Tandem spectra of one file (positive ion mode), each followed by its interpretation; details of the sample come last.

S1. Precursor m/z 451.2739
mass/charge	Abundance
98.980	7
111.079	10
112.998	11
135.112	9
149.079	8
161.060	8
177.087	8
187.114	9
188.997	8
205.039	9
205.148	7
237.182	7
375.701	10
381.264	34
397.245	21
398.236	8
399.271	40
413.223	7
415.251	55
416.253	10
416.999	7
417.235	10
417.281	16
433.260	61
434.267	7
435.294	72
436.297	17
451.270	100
Mass differences fit H2O to 433.260, H2S to 417.281, 2 H2O to 415.251. No formula scored well. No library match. RT = 7.3 min

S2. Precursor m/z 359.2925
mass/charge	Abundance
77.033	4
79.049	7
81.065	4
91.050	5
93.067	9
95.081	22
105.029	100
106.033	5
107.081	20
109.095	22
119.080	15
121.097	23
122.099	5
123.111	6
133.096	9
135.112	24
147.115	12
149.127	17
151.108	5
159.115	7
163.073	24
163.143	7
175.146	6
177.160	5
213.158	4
Best ion formula, uncertain: C24H39O2+. Much of the strong signal is not assigned to this ion. RT = 7.3 min

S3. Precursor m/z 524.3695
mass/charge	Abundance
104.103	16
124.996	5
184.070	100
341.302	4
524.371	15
Composition C26H55NO7P+; not identified further. This scan alone may not settle the call. RT = 7.4 min.
Assigned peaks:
  184.070 C5H15NO4P+
  341.302 C21H41O3+
  524.371 C26H55NO7P+ (precursor)

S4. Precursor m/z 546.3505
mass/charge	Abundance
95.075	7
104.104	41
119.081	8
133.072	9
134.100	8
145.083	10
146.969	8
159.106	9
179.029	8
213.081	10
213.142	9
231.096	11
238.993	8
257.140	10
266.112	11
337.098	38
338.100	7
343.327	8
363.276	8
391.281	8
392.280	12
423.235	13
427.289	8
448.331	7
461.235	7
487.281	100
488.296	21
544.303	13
Composition C26H54NNaO7P+; not identified further. This ion alone may not settle the call. RT = 7.4 min

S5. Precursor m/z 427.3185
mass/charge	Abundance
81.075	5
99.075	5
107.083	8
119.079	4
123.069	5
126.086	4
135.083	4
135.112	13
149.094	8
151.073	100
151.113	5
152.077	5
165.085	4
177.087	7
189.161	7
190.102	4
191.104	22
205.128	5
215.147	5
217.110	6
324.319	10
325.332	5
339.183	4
Best ion formula, uncertain: C28H43O3+. RT = 7.4 min.
Assigned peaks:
  107.083 C8H11+
  149.094 C10H13O+
  151.073 C9H11O2+
  189.161 C14H21+
  191.104 C12H15O2+

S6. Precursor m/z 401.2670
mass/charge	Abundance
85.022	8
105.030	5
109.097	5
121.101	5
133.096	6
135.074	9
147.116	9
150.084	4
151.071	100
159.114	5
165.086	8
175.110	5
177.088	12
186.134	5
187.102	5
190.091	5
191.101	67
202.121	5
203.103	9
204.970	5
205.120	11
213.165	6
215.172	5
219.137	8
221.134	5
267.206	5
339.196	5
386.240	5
Composition C25H37O4+; not identified further. This scan alone may not settle the call. Much of the strong signal is not assigned to this ion. RT = 7.4 min

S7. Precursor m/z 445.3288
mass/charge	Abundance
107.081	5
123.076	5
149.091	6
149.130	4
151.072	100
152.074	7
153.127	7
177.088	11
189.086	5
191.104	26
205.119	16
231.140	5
Composition C28H45O4+; not identified further. This ion alone may not settle the call. Much of the strong signal is not assigned to this ion. RT = 7.4 min

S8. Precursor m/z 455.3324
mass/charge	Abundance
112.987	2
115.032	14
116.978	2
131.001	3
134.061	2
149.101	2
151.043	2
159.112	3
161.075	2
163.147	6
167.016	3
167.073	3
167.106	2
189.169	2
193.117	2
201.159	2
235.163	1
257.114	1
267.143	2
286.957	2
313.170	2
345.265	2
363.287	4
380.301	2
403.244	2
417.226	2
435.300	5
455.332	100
Best ion formula, uncertain: C24H48NaO6+. RT = 7.5 min

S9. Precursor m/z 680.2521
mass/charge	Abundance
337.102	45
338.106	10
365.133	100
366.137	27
Candidate ion formulas, none certain: C32H42NO15+ (100% of fragment height). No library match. RT = 7.5 min

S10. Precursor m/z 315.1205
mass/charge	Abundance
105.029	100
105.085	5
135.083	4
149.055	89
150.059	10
Composition C18H19O5+; not identified further. This scan alone may not settle the call. Much of the strong signal is not assigned to this ion. RT = 7.5 min

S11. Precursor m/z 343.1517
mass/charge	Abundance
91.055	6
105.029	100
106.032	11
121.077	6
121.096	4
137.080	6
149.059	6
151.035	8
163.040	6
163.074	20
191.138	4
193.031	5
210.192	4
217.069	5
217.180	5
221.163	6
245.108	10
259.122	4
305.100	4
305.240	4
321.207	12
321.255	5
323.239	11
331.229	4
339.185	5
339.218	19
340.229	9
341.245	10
Best ion formula, uncertain: C20H23O5+. Much of the strong signal is not assigned to this ion. RT = 7.5 min

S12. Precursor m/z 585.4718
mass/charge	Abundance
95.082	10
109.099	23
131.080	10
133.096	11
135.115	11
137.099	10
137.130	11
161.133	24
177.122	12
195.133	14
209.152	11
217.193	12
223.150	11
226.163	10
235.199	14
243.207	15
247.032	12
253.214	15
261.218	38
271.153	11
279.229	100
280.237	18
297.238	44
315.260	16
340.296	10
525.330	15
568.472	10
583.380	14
Best ion formula, uncertain: C34H65O7+. RT = 7.7 min.
Assigned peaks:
  135.115 C10H15+
  209.152 C13H21O2+
  217.193 C16H25+
  223.150 C10H23O5+
  243.207 C18H27+
  253.214 C16H29O2+
  261.218 C18H29O+
  271.153 C14H23O5+
  279.229 C18H31O2+
  297.238 C18H33O3+

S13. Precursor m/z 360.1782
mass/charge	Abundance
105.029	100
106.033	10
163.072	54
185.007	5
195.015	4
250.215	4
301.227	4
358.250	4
Best ion formula, uncertain: C20H26NO5+. This ion alone may not settle the call. Much of the strong signal is not assigned to this ion. RT = 7.7 min

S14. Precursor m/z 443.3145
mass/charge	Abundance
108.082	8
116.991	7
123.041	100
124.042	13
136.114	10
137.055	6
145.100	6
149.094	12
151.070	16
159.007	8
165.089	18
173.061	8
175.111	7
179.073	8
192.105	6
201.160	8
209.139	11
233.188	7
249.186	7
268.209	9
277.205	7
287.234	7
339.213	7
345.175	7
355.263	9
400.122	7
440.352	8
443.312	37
C28H43O4+; most likely C28H42O4 as [M+H]+. No structure assigned. Much of the strong signal is not assigned to this ion. RT = 7.7 min

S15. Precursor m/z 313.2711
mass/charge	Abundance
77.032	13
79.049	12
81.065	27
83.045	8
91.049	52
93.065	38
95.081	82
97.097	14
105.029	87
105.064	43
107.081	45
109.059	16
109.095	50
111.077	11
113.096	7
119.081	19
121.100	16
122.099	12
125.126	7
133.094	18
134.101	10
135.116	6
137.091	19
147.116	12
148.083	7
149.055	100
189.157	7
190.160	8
Small ions: 113.096 C7H13O+, 105.064 C3H9N2O2+. No formula scored well. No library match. RT = 8.0 min

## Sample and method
Source: Mus musculus
Mass spectrometer: maXis
Preparation in this study: Feces extracted overnight in 70:30 methanol-water, homogenized; C18 HPLC or UPLC with water-acetonitrile 0.1% formic acid gradient; Bruker maXis qTOF, positive-ion data-dependent MS/MS.
Strain: C57BL/6NHsd
Material: feces
Dataset: Letrozole Treated Mice Fecal Metabolome
